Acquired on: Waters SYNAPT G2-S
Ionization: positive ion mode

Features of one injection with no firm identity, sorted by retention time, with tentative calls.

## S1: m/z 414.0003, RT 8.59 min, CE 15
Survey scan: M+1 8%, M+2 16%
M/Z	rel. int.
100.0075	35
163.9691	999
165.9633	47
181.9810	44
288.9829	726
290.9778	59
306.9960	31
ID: Likely inorganic or metal-containing ion. Estimated probability 0.80.

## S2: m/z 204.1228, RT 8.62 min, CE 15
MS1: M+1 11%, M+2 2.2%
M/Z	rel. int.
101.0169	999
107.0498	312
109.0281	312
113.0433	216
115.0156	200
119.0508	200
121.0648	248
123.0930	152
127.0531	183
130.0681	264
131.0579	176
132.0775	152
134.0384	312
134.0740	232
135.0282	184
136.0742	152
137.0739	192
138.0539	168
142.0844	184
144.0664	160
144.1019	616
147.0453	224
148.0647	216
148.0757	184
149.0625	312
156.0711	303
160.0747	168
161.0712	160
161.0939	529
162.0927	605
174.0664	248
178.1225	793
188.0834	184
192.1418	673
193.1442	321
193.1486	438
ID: Precursor loses C2H4O2 to 144.1019. By mass alone: 144.0664 C6H10NO3+.

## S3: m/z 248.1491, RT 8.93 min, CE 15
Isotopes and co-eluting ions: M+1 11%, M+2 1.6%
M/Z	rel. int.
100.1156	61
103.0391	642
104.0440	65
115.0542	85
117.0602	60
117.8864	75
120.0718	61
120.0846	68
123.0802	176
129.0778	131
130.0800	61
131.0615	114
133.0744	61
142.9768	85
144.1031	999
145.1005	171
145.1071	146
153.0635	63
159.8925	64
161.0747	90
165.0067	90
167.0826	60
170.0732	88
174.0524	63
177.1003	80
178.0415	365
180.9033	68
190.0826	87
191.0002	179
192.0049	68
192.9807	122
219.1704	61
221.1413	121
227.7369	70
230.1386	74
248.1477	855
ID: By mass alone: 103.0391 C4H7O3+.

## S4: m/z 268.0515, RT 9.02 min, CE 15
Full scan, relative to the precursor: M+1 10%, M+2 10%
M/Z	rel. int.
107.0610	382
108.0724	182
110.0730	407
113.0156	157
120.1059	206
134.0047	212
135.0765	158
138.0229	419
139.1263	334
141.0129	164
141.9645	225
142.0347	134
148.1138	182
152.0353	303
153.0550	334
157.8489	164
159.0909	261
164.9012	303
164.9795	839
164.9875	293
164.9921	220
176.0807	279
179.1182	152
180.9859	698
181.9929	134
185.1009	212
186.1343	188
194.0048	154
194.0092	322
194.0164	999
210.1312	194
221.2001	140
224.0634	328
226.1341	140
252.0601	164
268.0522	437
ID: Ion formula probably C9H15KN3O2S+. Another ion of the same compound would help confirm this. Much of the strong signal is not assigned to this ion.

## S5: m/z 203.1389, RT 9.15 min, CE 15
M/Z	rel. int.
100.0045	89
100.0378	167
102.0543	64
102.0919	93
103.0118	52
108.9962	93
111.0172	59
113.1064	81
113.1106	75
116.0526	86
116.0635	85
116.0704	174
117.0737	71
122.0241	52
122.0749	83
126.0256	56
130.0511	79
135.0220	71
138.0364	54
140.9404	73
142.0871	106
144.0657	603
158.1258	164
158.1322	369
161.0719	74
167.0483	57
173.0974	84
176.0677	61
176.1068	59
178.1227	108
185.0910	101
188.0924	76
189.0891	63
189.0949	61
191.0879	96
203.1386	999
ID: Precursor loses C3H9N to 144.0657. By mass alone: 144.0657 C6H10NO3+, 142.0871 C7H12NO2+, 116.0704 C5H10NO2+, 102.0919 C5H12NO+.

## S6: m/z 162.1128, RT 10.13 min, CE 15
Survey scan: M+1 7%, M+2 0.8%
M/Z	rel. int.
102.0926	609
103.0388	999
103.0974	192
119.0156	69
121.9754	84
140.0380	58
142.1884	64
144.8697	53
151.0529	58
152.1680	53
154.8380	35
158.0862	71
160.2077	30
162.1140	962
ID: Likely formula C7H16NO3 ([M]+, ion C7H16NO3+). A better scan would help confirm this. Estimated probability 0.74.
Assigned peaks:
- 102.0926 = C5H12NO+ loss of C2H4O2
- 103.0388 = C4H7O3+ loss of C3H9N
- 162.1140 = C7H16NO3+ (precursor)
Possible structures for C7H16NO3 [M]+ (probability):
- CC(=O)OC(O)C[N+](C)(C)C (in silico) 12%
- Carnitine, C[N+](C)(C)CC(O)CC(=O)O 10%
- (2-hydroxy-3-methoxy-3-oxopropyl)-trimethylazanium, COC(=O)C(O)C[N+](C)(C)C 6%
- not listed 72%

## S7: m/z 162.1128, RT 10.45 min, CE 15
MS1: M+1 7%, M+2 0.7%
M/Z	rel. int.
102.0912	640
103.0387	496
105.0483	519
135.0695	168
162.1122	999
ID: The ion is C7H16NO3+. A better scan would help confirm this. Estimated probability 0.98.
Assigned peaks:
- 102.0912 = C5H12NO+ loss of C2H4O2
- 103.0387 = C4H7O3+ loss of C3H9N
- 162.1122 = C7H16NO3+ (precursor)

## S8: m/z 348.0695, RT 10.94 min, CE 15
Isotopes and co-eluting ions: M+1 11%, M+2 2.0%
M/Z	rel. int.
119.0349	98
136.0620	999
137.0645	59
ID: [M+H]+ of C10H14N5O7P; probably adenosine 5'-monophosphate, Nc1ncnc2c1ncn2C1OC(COP(=O)(O)O)C(O)C1O or a near isomer. Estimated probability 0.84.
Assigned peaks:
- 136.0620 = C5H6N5+
Possible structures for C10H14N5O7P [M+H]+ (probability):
- adenosine 5'-monophosphate, Nc1ncnc2c1ncn2C1OC(COP(=O)(O)O)C(O)C1O 30%
- 3'-AMP, Nc1ncnc2c1ncn2C1OC(CO)C(OP(=O)(O)O)C1O 5%
- 2'-Adenylic acid, Nc1ncnc2c1ncn2C1OC(CO)C(O)C1OP(=O)(O)O 4%
- not listed 61%

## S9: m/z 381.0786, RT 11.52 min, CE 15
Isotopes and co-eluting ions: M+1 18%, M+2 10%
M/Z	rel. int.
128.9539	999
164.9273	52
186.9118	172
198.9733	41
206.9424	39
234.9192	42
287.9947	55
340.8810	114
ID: Likely inorganic or metal-containing ion. Estimated probability 0.80.

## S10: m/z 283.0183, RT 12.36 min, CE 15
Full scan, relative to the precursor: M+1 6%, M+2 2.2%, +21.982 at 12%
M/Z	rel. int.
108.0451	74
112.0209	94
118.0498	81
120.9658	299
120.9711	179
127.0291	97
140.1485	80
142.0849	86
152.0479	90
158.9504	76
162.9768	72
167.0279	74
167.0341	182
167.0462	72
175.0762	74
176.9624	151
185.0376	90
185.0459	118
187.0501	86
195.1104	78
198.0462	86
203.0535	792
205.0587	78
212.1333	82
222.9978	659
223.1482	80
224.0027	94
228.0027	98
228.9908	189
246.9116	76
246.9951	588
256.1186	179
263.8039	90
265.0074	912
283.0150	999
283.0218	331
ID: Precursor loses C2H4O2 to 222.9978, HPO3 to 203.0535, C6H10O5 to 120.9658.

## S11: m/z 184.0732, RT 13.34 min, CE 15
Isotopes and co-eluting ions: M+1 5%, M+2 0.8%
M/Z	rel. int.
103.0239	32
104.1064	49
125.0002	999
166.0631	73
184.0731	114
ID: Ion formula probably C5H15NO4P+. A better scan would help confirm this. Estimated probability 0.88.
Assigned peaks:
- 104.1064 = C5H14NO+ loss of HPO3
- 125.0002 = C2H6O4P+ loss of C3H9N
- 166.0631 = C5H13NO3P+ loss of H2O
- 184.0731 = C5H15NO4P+ (precursor)
Possible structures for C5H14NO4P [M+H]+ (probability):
- Phosphocholine, C[N+](C)(C)CCOP(=O)([O-])O 21%
- not listed 79%

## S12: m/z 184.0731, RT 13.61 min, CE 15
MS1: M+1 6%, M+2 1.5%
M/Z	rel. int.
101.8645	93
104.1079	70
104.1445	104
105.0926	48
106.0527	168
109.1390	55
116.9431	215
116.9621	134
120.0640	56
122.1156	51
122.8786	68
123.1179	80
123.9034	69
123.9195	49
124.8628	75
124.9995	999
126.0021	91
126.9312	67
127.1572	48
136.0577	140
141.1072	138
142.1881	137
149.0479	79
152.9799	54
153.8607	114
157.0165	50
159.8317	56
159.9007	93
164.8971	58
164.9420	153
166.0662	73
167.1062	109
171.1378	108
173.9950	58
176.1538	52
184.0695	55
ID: Ion formula probably C5H15NO4P+. Much of the strong signal is not assigned to this ion.

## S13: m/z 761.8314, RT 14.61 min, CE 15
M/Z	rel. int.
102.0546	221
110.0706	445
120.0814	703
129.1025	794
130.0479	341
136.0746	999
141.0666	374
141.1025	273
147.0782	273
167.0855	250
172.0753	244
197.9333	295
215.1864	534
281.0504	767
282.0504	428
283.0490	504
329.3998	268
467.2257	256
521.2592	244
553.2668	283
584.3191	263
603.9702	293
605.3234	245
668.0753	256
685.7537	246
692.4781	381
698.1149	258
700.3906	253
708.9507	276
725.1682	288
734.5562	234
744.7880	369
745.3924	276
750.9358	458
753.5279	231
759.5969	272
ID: By mass alone: 141.1025 C7H13N2O+, 141.0666 C6H9N2O2+, 129.1025 C6H13N2O+, 120.0814 C8H10N+, 102.0546 C4H8NO2+. The spectrum may be mixed.

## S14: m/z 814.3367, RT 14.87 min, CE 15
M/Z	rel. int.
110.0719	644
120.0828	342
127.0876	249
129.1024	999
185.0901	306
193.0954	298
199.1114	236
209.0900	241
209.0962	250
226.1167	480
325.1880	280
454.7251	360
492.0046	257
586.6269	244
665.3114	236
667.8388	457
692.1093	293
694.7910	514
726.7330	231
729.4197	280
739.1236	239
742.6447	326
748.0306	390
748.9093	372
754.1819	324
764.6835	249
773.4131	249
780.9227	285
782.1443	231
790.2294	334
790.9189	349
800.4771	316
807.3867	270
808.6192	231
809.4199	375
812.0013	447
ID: By mass alone: 129.1024 C6H13N2O+, 127.0876 C6H11N2O+. The spectrum may be mixed.

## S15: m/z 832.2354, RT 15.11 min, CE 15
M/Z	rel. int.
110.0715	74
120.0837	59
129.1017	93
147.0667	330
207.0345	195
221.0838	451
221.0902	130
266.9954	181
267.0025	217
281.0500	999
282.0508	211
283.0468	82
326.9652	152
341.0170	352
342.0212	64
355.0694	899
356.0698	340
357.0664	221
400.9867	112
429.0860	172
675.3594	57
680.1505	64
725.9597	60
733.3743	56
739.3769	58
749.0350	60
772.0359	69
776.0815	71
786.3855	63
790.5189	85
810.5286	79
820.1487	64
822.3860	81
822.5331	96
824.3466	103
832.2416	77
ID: By mass alone: 147.0667 C7H7N4+, 110.0715 C5H8N3+. The spectrum may be mixed.
